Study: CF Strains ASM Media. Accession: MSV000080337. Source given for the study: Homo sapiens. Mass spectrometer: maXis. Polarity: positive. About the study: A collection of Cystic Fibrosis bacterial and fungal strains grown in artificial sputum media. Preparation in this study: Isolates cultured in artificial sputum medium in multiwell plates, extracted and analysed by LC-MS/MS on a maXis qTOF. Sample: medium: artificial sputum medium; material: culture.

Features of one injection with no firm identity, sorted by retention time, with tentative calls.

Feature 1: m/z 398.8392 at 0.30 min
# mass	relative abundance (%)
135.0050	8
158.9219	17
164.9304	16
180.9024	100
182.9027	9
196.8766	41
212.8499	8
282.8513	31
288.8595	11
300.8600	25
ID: Likely inorganic or metal-containing ion.

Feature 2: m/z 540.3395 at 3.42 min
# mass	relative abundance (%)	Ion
183.1491	69	C10H19N2O+
211.1433	78	C11H19N2O2+
212.1495	26
308.1947	35
312.1843	20
330.2022	32	C15H28N3O5+
381.1557	75
382.1573	21
427.2529	100	C20H35N4O6+
540.3328	30
ID: Best ion formula, uncertain: C26H46N5O7+.
Ranked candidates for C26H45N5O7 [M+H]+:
- CCC(C)C(N)C(=O)N1CCCC1C(=O)N1CCCC1C(=O)NC(CC(C)C)C(=O)NC(C(=O)O)C(C)O 0.09
- CCC(C)C(N)C(=O)N1CCCC1C(=O)N1CCCC1C(=O)NC(C(=O)NC(C(=O)O)C(C)O)C(C)CC (in silico) 0.03
- something else 0.88

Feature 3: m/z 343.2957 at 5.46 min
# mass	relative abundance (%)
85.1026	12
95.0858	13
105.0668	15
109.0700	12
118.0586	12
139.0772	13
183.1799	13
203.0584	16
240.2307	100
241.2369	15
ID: The ion is C19H39N2O3+. Some main peaks are unassigned, so the spectrum may be mixed.

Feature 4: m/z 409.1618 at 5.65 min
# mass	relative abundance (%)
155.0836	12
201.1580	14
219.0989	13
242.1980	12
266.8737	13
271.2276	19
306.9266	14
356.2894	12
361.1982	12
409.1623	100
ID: Best ion formula, uncertain: C22H26NaO6+. A better scan would help confirm this.

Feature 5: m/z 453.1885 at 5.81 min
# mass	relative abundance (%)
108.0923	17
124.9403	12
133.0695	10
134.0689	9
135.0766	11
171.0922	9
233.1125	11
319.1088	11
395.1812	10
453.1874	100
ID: Best ion formula, uncertain: C24H30NaO7+.

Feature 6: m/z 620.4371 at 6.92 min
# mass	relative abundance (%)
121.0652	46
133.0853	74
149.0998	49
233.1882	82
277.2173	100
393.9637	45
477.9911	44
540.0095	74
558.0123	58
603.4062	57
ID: Best ion formula, uncertain: C32H62NO10+. Some main peaks are unassigned, so the spectrum may be mixed.

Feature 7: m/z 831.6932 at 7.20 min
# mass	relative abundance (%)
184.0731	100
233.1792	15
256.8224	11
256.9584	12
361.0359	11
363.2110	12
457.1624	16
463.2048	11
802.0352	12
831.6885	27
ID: A weak lead: SM 42:0;O4, C47H97N2O8P, [M+H-H2O]+.

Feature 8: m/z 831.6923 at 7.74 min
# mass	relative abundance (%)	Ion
155.0614	10
166.0851	9	C9H12NO2+
184.0730	100	C5H15NO4P+
195.1185	8	C15H15+
201.1030	8
309.2804	20	C20H37O2+
376.2213	8
593.3080	9
689.6362	13
831.7001	14	C47H96N2O7P+ precursor
ID: A weak lead: SM 42:0;O4, C47H97N2O8P, [M+H-H2O]+. A better scan would help confirm this.

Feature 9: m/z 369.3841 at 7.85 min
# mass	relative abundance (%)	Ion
81.0696	10	C6H9+
84.0916	19
93.0691	13	C7H9+
105.0696	11	C8H9+
227.1840	12
267.2607	12
287.1685	12
324.3238	100	C21H42NO+ loss of C2H7N
325.3331	18
369.3795	19
ID: C23H49N2O+; most likely C23H48N2O as [M+H]+. No structure assigned.
Ranked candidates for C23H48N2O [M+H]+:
- Stearamidopropyl dimethylamine, CCCCCCCCCCCCCCCCCC(=O)NCCCN(C)C 0.39
- N-[3-(dimethylamino)propyl]-16-methylheptadecanamide, CC(C)CCCCCCCCCCCCCCC(=O)NCCCN(C)C 0.19
- N-[1-(dimethylamino)propan-2-yl]octadecanamide, CCCCCCCCCCCCCCCCCC(=O)NC(C)CN(C)C 0.04
- something else 0.38

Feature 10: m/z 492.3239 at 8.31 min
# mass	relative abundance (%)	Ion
51.0384	13
169.1322	12	C9H17N2O+
175.0199	10
251.0447	60
307.1093	69	C18H15N2O3+
308.1126	20
363.1716	100	C22H23N2O3+
364.1750	15
419.2323	26	C26H31N2O3+ loss of C4H11N
420.2502	9	C27H34NO3+ loss of C3H8N2
ID: Best ion formula, uncertain: C30H42N3O3+. A better scan would help confirm this.

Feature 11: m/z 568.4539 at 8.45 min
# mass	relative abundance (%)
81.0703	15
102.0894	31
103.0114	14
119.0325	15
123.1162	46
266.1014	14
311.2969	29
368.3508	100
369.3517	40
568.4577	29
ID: Best ion formula, uncertain: C33H62NO6+. A better scan would help confirm this.

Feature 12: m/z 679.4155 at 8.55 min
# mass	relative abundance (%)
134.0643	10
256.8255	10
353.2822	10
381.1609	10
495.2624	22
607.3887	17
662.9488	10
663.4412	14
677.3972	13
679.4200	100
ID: Best ion formula, uncertain: C39H60NaO8+. This ion alone may not settle the call.

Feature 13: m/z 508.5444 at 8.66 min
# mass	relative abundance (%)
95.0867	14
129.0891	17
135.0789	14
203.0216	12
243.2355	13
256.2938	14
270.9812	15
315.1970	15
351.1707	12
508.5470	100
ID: Best ion formula, uncertain: C34H70NO+. A better scan would help confirm this. Some main peaks are unassigned, so the spectrum may be mixed.

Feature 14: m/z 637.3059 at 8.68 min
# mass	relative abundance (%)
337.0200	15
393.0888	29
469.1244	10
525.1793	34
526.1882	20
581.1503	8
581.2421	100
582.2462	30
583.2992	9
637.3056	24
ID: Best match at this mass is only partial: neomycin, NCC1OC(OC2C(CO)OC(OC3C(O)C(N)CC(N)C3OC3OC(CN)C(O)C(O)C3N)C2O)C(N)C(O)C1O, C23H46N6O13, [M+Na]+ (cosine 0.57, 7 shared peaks). No confident formula. Neutral losses: C4H8 to 581.2421.

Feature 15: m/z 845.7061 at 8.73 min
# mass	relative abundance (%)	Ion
125.0024	10
184.0725	100	C5H15NO4P+
185.0852	10
256.8240	10
335.2842	9
449.3456	9
477.3433	10	C24H50N2O5P+
589.9954	11
661.6028	24
801.0329	10
ID: Best ion formula, uncertain: C48H98N2O7P+. A better scan would help confirm this.

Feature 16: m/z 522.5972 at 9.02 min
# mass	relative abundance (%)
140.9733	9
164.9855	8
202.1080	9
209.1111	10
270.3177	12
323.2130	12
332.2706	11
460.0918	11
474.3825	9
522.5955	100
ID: Best ion formula, uncertain: C36H76N+.

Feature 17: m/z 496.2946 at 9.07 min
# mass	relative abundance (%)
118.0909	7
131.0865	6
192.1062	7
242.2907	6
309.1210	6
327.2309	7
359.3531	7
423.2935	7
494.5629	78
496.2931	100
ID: Best ion formula, uncertain: C28H44NNaO3P+. This ion alone may not settle the call.

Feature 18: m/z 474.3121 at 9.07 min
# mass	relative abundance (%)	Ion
164.9112	11
211.1595	11
250.0648	32
251.0640	10
306.1237	73	C18H16N3O2+
307.1290	21
307.2191	10	C21H27N2+
362.1886	100	C22H24N3O2+
363.1919	26
418.2492	24	C26H32N3O2+ loss of C4H8
ID: Best ion formula, uncertain: C30H40N3O2+.

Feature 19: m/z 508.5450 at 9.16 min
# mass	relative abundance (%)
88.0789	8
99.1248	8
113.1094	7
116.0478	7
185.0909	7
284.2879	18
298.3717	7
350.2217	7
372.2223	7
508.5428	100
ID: Best ion formula, uncertain: C34H70NO+. A better scan would help confirm this.

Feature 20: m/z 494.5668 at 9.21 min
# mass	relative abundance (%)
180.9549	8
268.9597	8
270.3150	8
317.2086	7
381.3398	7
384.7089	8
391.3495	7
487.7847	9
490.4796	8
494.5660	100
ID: Best ion formula, uncertain: C34H72N+. A better scan would help confirm this.

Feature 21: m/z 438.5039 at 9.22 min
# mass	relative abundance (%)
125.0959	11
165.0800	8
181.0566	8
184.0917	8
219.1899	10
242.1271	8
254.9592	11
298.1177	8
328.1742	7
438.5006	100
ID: Best ion formula, uncertain: C30H64N+. A better scan would help confirm this.

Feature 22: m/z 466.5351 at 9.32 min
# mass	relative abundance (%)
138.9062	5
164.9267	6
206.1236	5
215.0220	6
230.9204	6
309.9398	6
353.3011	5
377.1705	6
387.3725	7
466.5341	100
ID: Best ion formula, uncertain: C32H68N+.

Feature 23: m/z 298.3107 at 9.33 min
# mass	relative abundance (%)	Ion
84.0807	13	C5H10N+
95.0878	10
116.1035	9
130.1302	12
238.2546	17	C16H32N+ loss of C3H8O
256.2633	100	C16H34NO+ loss of C3H6
257.2649	20
258.3060	14
296.3048	11
298.3115	45
ID: C19H40NO+; most likely C19H39NO as [M+H]+. No structure assigned. A better scan would help confirm this.

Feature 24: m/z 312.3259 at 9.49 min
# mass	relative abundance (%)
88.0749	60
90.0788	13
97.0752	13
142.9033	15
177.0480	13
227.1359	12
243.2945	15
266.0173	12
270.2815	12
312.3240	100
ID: Best ion formula, uncertain: C20H42NO+.

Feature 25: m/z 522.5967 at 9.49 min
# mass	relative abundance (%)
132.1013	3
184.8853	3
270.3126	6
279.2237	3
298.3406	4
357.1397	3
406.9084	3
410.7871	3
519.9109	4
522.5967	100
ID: Best ion formula, uncertain: C36H76N+.

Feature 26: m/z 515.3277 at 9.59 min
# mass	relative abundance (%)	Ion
197.0354	14	C9H10O3P+
215.0440	12
216.0490	16
291.0800	32	C15H16O4P+
292.0740	17
347.1414	54	C19H24O4P+
348.1464	38
403.2030	100	C23H32O4P+
404.2054	30
459.2665	55	C27H40O4P+ loss of C4H8
ID: C31H48O4P+; most likely C31H47O4P as [M+H]+. No structure assigned. A better scan would help confirm this.
Ranked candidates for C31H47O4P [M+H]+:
- CC(=O)CP(=O)(Oc1ccc(C(C)(C)C)cc1C(C)(C)C)Oc1ccc(C(C)(C)C)cc1C(C)(C)C (in silico) 0.05
- CC(C)(C)c1cc2c(c(C(C)(C)C)c1)OP(=O)(O)Oc1c(cc(C(C)(C)C)cc1C(C)(C)C)CCC2 0.05
- something else 0.90

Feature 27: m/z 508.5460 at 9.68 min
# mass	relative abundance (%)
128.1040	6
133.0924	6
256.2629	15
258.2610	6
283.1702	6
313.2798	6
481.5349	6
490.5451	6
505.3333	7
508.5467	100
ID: Best ion formula, uncertain: C34H70NO+.

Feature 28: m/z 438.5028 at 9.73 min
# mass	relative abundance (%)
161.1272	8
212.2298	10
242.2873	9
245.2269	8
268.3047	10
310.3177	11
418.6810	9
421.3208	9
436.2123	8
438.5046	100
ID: Best ion formula, uncertain: C30H64N+. A better scan would help confirm this.

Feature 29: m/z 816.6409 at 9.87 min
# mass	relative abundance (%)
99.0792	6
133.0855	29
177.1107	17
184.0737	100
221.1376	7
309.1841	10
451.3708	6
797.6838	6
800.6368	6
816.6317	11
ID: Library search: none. No confident formula.

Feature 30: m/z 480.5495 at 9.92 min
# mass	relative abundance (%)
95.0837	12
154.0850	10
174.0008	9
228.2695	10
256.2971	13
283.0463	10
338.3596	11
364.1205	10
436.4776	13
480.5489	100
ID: Best ion formula, uncertain: C33H70N+.
